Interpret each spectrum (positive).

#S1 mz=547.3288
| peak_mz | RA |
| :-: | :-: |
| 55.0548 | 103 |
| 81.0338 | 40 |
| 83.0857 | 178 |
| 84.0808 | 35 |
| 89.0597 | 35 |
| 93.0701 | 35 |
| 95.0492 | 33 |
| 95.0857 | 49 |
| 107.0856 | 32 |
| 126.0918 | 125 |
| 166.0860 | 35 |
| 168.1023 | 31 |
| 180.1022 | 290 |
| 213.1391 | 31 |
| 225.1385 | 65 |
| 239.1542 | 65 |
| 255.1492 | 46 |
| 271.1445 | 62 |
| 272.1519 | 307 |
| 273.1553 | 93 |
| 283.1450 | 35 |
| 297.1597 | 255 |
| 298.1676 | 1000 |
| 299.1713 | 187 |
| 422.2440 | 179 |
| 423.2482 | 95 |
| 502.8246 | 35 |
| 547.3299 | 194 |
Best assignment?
Ion formula probably C32H43N4O4+. A better scan would help confirm this. (p = 0.71). tR 3.5 min.
Peak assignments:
- 55.0548 C4H7+
- 81.0338 C5H5O+
- 83.0857 C6H11+
- 95.0857 C7H11+
- 126.0918 C7H12NO+
- 180.1022 C10H14NO2+
- 225.1385 C15H17N2+
- 239.1542 C16H19N2+
- 255.1492 C16H19N2O+
- 271.1445 C16H19N2O2+
- 272.1519 C16H20N2O2+•
- 297.1597 C18H21N2O2+
- 298.1676 C18H22N2O2+•
- 422.2440 C25H32N3O3+
- 547.3299 C32H43N4O4+ (precursor)

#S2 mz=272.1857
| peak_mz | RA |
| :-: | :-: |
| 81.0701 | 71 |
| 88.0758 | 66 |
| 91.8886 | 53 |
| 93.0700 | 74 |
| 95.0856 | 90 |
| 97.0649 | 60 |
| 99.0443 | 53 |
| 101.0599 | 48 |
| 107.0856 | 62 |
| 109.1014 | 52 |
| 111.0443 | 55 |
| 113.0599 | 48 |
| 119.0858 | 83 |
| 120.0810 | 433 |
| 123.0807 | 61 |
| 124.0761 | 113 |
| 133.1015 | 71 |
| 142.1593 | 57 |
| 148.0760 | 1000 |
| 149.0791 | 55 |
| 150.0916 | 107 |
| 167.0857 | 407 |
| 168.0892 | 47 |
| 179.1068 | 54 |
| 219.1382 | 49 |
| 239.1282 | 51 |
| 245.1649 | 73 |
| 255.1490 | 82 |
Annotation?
Ion formula probably C14H26NO4+. (p = 0.81). tR 3.5 min.
Peak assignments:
- 81.0701 C6H9+
- 93.0700 C7H9+
- 95.0856 C7H11+
- 97.0649 C6H9O+
- 99.0443 C5H7O2+
- 101.0599 C5H9O2+
- 107.0856 C8H11+
- 109.1014 C8H13+
- 111.0443 C6H7O2+
- 113.0599 C6H9O2+
- 119.0858 C9H11+
- 123.0807 C8H11O+
- 133.1015 C10H13+
- 179.1068 C11H15O2+ (C3H11NO2 lost)
- 219.1382 C14H19O2+ (2 H2O + NH3 lost)

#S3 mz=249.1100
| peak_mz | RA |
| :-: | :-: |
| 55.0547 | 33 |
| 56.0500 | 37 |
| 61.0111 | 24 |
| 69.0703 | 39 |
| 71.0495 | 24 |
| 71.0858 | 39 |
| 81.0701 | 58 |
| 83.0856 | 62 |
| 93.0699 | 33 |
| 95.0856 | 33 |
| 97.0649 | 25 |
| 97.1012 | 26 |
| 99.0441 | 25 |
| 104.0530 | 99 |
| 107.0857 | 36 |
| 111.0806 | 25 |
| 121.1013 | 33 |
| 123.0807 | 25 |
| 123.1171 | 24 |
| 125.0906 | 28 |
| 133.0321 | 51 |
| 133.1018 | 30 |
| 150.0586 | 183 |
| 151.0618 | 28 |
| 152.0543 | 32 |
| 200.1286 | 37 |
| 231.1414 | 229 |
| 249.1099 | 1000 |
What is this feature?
Ion formula probably C12H18NaO4+. A better scan would help confirm this. tR 3.6 min.

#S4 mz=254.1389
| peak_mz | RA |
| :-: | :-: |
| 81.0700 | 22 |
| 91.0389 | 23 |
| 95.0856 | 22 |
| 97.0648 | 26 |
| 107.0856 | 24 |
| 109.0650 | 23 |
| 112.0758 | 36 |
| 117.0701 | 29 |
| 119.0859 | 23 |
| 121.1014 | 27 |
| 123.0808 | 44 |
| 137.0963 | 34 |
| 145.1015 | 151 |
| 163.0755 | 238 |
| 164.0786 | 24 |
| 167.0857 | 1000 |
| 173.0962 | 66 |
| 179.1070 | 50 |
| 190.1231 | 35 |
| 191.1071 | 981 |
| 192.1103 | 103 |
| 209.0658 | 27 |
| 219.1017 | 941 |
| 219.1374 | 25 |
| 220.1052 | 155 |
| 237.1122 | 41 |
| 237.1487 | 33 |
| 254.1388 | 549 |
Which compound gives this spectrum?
Ion C13H20NO4+, likely [M+NH4]+ of C13H16O4; structure open. (p = 0.97). tR 3.5 min.
Chance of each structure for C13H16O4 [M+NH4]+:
- Ibuprofen carboxy acid, CC(Cc1ccc(C(C)C(=O)O)cc1)C(=O)O: 0.48
- not listed: 0.52
Peak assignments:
- 123.0808 C8H11O+
- 145.1015 C11H13+
- 163.0755 C10H11O2+ (C3H9NO2 lost)
- 173.0962 C12H13O+ (CH7NO3 lost)
- 179.1070 C11H15O2+ (C2H5NO2 lost)
- 191.1071 C12H15O2+ (CH5NO2 lost)
- 219.1017 C13H15O3+ (H2O + NH3 lost)
- 237.1122 C13H17O4+ (NH3 lost)
- 254.1388 C13H20NO4+ (precursor)

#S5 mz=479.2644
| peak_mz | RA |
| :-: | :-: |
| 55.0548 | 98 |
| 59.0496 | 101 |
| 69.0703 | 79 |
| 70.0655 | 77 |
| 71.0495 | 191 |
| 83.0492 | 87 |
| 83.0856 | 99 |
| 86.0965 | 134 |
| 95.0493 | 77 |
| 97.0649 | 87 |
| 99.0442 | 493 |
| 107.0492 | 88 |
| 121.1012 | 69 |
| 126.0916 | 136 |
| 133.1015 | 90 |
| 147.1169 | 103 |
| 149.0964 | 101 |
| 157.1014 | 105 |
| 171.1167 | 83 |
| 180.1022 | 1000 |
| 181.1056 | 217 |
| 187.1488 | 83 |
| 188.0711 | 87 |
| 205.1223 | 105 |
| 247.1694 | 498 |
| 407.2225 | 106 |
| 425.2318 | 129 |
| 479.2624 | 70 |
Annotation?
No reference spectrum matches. No confident formula. Precursor loses 3 H2O to 425.2318. By mass alone: 171.1167 C13H15+, 157.1014 C12H13+, 149.0964 C10H13O+, 147.1169 C11H15+, 133.1015 C10H13+, 126.0916 C7H12NO+, 121.1012 C9H13+, 107.0492 C7H7O+, 99.0442 C5H7O2+, 97.0649 C6H9O+, 95.0493 C6H7O+, 86.0965 C5H12N+, 83.0856 C6H11+, 83.0492 C5H7O+, 71.0495 C4H7O+, 70.0655 C4H8N+, 69.0703 C5H9+, 59.0496 C3H7O+, 55.0548 C4H7+. tR 3.6 min.

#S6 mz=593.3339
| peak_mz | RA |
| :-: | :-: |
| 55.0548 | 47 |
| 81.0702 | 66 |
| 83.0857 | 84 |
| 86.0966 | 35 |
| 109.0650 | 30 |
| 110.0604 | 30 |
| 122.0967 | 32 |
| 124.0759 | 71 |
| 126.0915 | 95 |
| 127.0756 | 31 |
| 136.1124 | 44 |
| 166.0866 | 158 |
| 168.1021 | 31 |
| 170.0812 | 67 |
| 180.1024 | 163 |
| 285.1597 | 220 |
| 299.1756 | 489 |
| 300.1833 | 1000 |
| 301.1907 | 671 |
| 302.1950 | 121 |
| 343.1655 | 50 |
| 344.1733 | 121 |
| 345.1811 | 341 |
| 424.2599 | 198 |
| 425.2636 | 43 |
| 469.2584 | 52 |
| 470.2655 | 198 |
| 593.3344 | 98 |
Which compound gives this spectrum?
Ion formula probably C33H45N4O6+. (p = 0.75). tR 3.6 min.
Chance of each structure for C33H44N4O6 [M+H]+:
- CCC1=C(C)C(CC2=NC(=Cc3[nH]c(CC4NC(=O)C(C)C4CC)c(C)c3CCC(=O)O)C(CCC(=O)O)=C2C)NC1=O (in silico): 0.18
- not listed: 0.82
Peak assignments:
- 55.0548 C4H7+
- 81.0702 C6H9+
- 83.0857 C6H11+
- 124.0759 C7H10NO+
- 126.0915 C7H12NO+
- 136.1124 C9H14N+
- 166.0866 C9H12NO2+
- 170.0812 C8H12NO3+
- 180.1024 C10H14NO2+
- 285.1597 C17H21N2O2+
- 299.1756 C18H23N2O2+
- 300.1833 C18H24N2O2+•
- 301.1907 C18H25N2O2+
- 343.1655 C19H23N2O4+
- 344.1733 C19H24N2O4+•
- 345.1811 C19H25N2O4+
- 424.2599 C25H34N3O3+
- 469.2584 C28H37O6+
- 470.2655 C26H36N3O5+
- 593.3344 C33H45N4O6+ (precursor)

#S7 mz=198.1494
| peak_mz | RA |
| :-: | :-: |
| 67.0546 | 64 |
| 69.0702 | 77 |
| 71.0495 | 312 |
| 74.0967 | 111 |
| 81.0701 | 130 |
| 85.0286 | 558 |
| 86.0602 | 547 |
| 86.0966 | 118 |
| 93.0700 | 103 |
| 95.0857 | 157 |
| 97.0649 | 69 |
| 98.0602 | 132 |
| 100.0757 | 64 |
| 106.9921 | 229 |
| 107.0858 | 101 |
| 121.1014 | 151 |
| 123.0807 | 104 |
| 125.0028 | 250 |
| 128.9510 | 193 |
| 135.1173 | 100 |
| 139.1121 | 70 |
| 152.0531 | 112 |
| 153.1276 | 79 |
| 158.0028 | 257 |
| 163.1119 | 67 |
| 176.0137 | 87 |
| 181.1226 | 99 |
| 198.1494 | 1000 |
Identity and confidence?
Ion formula probably C11H20NO2+. (p = 0.81). tR 3.6 min.
Peak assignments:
- 67.0546 C5H7+
- 69.0702 C5H9+
- 71.0495 C4H7O+
- 74.0967 C4H12N+
- 81.0701 C6H9+
- 85.0286 C4H5O2+
- 86.0602 C4H8NO+
- 86.0966 C5H12N+
- 93.0700 C7H9+
- 95.0857 C7H11+
- 97.0649 C6H9O+
- 98.0602 C5H8NO+
- 100.0757 C5H10NO+ (C6H10O lost)
- 107.0858 C8H11+ (C3H9NO2 lost)
- 121.1014 C9H13+ (C2H7NO2 lost)
- 123.0807 C8H11O+ (C3H9NO lost)
- 135.1173 C10H15+ (CH5NO2 lost)
- 139.1121 C9H15O+ (C2H5NO lost)
- 153.1276 C10H17O+ (CH3NO lost)
- 163.1119 C11H15O+ (H2O + NH3 lost)
- 181.1226 C11H17O2+ (NH3 lost)
- 198.1494 C11H20NO2+ (precursor)

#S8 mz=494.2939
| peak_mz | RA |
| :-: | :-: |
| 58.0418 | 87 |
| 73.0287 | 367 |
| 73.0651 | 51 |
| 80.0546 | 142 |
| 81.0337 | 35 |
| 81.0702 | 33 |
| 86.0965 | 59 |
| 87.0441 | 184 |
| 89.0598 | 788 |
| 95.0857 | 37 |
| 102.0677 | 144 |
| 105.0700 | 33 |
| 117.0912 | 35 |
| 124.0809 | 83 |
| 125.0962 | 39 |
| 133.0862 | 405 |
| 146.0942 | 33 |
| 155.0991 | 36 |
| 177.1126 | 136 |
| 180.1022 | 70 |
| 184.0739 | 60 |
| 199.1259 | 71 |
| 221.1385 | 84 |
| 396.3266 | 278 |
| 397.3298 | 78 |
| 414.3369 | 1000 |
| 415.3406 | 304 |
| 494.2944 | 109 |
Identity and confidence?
Ion C27H44NO5S+, likely [M+H]+ of C27H43NO5S; structure open. (p = 0.71). tR 3.5 min.
Peak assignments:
- 73.0287 C3H5O2+
- 73.0651 C4H9O+
- 86.0965 C5H12N+
- 87.0441 C4H7O2+
- 180.1022 C10H14NO2+
- 396.3266 C27H42NO+ (H2O4S lost)
- 414.3369 C27H44NO2+ (SO3 lost)
- 494.2944 C27H44NO5S+ (precursor)
